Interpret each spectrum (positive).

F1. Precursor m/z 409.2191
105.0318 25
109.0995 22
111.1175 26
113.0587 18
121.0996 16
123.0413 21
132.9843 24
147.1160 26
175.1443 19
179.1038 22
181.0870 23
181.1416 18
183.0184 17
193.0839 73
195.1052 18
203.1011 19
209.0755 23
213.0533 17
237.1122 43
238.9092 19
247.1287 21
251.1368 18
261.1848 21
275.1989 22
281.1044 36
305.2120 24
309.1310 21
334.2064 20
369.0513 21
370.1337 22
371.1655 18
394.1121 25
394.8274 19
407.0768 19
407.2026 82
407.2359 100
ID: By mass alone: 147.1160 C11H15+, 111.1175 C8H15+. RT 12.6 min.

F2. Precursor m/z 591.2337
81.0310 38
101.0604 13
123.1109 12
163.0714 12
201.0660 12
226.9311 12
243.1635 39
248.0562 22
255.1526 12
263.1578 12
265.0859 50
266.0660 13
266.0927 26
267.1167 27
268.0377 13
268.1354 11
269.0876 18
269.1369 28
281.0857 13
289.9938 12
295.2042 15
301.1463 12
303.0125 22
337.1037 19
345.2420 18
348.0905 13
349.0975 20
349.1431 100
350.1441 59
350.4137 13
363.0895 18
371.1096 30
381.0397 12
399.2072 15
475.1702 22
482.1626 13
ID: By mass alone: 101.0604 C5H9O2+. RT 7.0 min.

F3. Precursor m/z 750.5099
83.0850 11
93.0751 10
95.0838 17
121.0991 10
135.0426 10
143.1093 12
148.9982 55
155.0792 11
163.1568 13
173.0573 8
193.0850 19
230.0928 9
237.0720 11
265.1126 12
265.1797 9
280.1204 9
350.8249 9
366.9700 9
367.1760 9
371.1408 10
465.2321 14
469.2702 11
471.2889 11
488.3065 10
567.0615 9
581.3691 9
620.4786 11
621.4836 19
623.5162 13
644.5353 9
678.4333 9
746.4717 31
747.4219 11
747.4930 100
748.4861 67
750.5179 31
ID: By mass alone: 83.0850 C6H11+. RT 12.3 min.

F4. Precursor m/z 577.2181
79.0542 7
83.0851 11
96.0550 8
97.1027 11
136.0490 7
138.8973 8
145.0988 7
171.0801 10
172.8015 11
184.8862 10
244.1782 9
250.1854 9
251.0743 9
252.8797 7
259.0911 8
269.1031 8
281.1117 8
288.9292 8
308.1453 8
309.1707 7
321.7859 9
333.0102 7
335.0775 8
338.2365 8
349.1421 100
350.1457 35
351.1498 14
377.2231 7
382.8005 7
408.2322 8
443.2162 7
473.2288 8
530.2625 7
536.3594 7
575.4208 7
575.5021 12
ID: By mass alone: 96.0550 C4H6N3+, 83.0851 C6H11+, 79.0542 C6H7+. RT 10.8 min.

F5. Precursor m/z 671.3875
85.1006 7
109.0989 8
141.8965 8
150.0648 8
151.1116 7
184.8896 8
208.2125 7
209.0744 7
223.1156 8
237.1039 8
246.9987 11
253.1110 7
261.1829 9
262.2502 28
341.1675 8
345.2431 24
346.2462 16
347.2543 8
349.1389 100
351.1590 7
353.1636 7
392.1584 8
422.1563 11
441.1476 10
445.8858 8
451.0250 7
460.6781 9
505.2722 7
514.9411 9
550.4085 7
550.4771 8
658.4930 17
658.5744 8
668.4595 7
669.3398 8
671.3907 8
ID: Tentative composition C38H51N6O5+. A better scan would help confirm this. RT 10.7 min.

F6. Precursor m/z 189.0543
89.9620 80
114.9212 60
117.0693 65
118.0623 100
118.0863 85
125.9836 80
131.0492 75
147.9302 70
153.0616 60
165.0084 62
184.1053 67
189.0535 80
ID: The ion is C11H9O3+. A better scan would help confirm this. Much of the strong signal is not assigned to this ion. RT 6.8 min.

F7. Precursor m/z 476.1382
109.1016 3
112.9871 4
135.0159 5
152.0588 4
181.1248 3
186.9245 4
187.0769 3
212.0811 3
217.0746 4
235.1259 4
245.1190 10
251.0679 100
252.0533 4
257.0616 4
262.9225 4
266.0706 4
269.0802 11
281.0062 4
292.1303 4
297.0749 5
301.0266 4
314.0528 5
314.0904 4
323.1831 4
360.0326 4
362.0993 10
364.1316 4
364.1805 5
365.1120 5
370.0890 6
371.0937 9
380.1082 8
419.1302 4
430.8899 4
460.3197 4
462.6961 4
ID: Unknown. RT 8.3 min.

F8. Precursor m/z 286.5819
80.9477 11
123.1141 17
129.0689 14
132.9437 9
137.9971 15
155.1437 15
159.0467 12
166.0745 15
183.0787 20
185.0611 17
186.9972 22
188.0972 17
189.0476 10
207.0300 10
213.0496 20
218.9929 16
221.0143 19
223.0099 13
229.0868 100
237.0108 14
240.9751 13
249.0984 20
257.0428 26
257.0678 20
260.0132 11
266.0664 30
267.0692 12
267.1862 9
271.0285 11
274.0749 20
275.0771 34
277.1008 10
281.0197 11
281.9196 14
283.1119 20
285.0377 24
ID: No annotation. RT 8.0 min.

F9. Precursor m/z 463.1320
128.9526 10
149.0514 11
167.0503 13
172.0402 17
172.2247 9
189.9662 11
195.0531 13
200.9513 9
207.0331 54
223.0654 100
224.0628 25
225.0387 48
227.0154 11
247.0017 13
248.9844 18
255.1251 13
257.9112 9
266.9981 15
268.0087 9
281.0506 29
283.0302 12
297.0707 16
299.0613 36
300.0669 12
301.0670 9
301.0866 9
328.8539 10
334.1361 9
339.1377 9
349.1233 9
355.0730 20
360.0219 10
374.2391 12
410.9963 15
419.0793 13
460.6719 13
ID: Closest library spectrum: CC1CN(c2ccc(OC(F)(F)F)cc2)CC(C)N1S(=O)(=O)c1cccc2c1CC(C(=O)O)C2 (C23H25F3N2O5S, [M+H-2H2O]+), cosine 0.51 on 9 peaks; too weak to name it. RT 9.0 min.

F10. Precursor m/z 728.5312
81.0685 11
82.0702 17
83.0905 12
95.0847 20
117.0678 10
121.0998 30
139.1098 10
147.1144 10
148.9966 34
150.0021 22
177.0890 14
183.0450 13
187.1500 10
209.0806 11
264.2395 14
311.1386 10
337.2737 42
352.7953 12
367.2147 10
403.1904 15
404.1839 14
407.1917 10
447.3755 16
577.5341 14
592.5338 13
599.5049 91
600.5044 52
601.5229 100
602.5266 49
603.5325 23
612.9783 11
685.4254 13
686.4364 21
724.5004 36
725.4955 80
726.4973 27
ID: By mass alone: 95.0847 C7H11+. RT 12.2 min.

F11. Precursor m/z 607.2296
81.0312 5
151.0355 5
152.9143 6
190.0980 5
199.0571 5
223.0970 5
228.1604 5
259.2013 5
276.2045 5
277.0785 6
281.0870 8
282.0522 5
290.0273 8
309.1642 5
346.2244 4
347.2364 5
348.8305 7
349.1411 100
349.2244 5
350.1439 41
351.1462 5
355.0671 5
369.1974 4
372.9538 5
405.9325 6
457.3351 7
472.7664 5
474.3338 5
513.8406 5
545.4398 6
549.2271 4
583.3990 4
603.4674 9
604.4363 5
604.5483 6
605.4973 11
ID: Ranked ion formulas (unconfirmed): C32H35N2O10+ 0.08. RT 11.6 min.

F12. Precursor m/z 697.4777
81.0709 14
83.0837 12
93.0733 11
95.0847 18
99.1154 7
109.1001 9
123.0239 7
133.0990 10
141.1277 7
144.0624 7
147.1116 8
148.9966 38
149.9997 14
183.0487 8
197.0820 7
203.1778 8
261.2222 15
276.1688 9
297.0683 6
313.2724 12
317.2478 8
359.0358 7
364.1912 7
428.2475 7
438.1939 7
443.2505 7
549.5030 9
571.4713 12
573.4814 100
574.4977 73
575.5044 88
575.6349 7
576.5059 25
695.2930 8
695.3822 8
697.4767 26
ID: Tentative composition C39H70O8P+. A better scan would help confirm this. RT 11.9 min.
Structure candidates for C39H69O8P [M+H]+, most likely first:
  CCC=CCC=CCC=CCCCCCCCC(=O)OC(COC(=O)CCCCCCCC=CCCCCCC)COP(=O)(O)OCC: 11%
  CCC=CCC=CCC=CCCCCCCCCCC(=O)OC(COC(=O)CCCCCCCC=CCCCC)COP(=O)(O)OCC: 9%
  CCCC=CCC=CCCCCCCCC(=O)OCC(COP(=O)(O)OCC)OC(=O)CCCCCCCC=CCC=CCCCCC: 9%
  CCC=CCC=CCC=CCCCCCC(=O)OC(COC(=O)CCCCCCCC=CCCCCCCCC)COP(=O)(O)OCC: 5%
  CCC=CCC=CCC=CCC=CCCCCC(=O)OC(COC(=O)CCCCCCCCCCCCCCC)COP(=O)(O)OCC: 4%
  none of these: 62%

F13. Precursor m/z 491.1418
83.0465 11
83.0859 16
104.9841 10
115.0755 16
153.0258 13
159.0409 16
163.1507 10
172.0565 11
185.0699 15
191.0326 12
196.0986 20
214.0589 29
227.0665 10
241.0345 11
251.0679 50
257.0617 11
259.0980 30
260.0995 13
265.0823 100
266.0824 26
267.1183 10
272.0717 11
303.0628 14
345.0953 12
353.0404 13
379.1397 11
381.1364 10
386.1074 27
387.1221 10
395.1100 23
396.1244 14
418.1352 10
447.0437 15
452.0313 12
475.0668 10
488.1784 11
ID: By mass alone: 115.0755 C6H11O2+, 83.0859 C6H11+. RT 7.9 min.

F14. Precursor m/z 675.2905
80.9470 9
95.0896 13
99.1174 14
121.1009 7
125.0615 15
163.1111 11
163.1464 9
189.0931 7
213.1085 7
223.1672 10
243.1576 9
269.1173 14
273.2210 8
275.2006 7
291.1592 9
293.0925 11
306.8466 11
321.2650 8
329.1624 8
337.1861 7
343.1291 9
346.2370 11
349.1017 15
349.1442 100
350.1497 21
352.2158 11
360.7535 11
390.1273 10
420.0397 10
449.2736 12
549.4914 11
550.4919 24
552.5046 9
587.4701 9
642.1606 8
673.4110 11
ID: By mass alone: 121.1009 C9H13+, 99.1174 C7H15+. RT 11.2 min.

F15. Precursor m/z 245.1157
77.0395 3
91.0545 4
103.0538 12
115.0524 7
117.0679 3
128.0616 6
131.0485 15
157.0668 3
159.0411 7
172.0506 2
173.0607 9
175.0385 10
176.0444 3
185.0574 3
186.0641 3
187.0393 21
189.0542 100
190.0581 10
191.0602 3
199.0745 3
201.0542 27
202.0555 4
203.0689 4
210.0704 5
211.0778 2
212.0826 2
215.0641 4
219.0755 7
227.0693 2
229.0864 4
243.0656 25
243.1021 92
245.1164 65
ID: Likely formula C15H16O3 ([M+H]+, ion C15H17O3+). RT 15.0 min.

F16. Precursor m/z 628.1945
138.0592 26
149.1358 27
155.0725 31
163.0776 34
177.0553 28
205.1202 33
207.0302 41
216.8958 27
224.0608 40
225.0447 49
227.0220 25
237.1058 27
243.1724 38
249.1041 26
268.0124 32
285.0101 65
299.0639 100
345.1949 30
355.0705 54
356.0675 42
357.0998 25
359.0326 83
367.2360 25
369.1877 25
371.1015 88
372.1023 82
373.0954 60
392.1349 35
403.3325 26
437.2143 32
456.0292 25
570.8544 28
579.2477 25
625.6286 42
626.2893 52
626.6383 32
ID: Reads as siloxane background ion. A better scan would help confirm this. RT 11.0 min.

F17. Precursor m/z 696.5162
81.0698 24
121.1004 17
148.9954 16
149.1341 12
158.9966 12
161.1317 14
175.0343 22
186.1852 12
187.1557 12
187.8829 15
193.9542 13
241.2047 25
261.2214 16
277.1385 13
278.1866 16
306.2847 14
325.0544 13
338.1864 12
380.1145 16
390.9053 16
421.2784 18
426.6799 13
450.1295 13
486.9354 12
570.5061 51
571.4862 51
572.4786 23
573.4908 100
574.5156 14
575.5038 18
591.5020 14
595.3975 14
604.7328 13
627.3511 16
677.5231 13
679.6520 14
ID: By mass alone: 161.1317 C12H17+, 121.1004 C9H13+, 81.0698 C6H9+. RT 10.5 min.

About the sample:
Mass spectrometer: maXis 4G
Method: maXis 4G LC-MS
Run type: blank
Title: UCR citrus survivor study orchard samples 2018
